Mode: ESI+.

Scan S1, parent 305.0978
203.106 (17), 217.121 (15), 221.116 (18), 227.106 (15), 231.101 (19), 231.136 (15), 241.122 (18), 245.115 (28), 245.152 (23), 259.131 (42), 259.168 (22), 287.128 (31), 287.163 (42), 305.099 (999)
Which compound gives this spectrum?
Composition C14H18NaO6+; not identified further. This ion alone may not settle the call. RT 8.6 min.

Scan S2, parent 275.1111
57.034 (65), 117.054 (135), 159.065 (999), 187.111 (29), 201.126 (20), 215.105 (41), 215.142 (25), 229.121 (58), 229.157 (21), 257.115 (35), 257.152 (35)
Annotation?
Tentative composition C12H19O7+. (p = 0.57). RT 8.8 min.
Fragment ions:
  m/z 57.034 C3H5O+
  m/z 117.054 C5H9O3+
  m/z 159.065 C7H11O4+
Chance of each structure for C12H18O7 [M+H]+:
  2,3-diacetyloxypropyl 4-oxopentanoate, CC(=O)CCC(=O)OCC(COC(C)=O)OC(C)=O, p=9%
  CC(=O)CCC(=O)OC(COC(C)=O)COC(C)=O (in silico), p=8%
  none of these, p=83%

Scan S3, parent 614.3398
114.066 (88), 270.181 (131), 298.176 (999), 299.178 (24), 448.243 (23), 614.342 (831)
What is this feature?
Tentative formulas, best first: C33H48N3O8+, score 0.43. Low-mass fragments fit 114.066 C4H8N3O+. RT 8.5 min.

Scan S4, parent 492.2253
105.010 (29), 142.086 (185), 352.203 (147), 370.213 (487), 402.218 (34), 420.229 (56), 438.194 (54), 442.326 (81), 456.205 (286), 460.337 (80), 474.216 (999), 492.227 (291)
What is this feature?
Tentative formulas, best first: C29H35NO4P+, score 0.83; C24H40Cl2NO5+, score 0.09. Losses from the precursor: H2O to 474.216, 2 H2O to 456.205. Low-mass fragments fit 142.086 C7H12NO2+. RT 8.8 min.

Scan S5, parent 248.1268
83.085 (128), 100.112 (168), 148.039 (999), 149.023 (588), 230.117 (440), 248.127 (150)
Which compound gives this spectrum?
[M+H]+ of C14H17NO3, probably 2-(cyclohexylcarbamoyl)benzoic acid, O=C(O)c1ccccc1C(=O)NC1CCCCC1. Class: Benzene and substituted derivatives. (p = 0.76). RT 8.5 min.
Fragment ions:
  m/z 83.085 C6H11+
  m/z 100.112 C6H14N+
  m/z 148.039 C8H6NO2+
  m/z 149.023 C8H5O3+ (C6H13N lost)
  m/z 230.117 C14H16NO2+ (H2O lost)
  m/z 248.127 C14H18NO3+ (precursor)
Chance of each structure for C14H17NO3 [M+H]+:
  2-(cyclohexylcarbamoyl)benzoic acid, O=C(O)c1ccccc1C(=O)NC1CCCCC1, p=76%
  none of these, p=24%

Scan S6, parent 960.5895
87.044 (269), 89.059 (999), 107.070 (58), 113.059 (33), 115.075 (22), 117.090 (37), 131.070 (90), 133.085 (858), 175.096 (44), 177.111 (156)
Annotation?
[M+NH4]+ of C42H86O22, probably OCCOCCOCCOCCOCCOCCOCCOCCOCCOCCOCCOCCOCCOCCOCCOCCOCCOCCOCCOCCOCCO. (p = 0.77). RT 8.7 min.
Fragment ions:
  m/z 87.044 C4H7O2+
  m/z 89.059 C4H9O2+
  m/z 107.070 C4H11O3+
  m/z 131.070 C6H11O3+
  m/z 133.085 C6H13O3+
  m/z 175.096 C8H15O4+
  m/z 177.111 C8H17O4+
Chance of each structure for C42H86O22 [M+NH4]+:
  OCCOCCOCCOCCOCCOCCOCCOCCOCCOCCOCCOCCOCCOCCOCCOCCOCCOCCOCCOCCOCCO, p=77%
  none of these, p=23%

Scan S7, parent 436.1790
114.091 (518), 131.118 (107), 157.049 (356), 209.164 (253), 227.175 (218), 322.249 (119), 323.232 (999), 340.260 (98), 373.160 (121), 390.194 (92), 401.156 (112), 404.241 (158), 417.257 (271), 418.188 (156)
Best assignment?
Composition C18H30NO11+; not identified further. This scan alone may not settle the call. RT 8.6 min.

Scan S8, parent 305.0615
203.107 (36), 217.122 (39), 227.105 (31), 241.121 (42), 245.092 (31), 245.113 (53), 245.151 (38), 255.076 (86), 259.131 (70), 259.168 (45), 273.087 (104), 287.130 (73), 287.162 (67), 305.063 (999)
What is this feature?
Composition C13H14NaO7+; not identified further. This ion alone may not settle the call. RT 8.4 min.

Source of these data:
Source given for the study: environmental samples
MS platform: LTQ Orbitrap Elite
Study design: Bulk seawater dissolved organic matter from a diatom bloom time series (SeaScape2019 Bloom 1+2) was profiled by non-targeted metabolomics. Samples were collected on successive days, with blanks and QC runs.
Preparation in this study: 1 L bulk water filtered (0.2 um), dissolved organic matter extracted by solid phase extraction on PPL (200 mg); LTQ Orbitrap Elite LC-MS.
Material: bulk seawater dissolved organic matter
Extract: solid phase extraction, PPL 200 mg
Dataset: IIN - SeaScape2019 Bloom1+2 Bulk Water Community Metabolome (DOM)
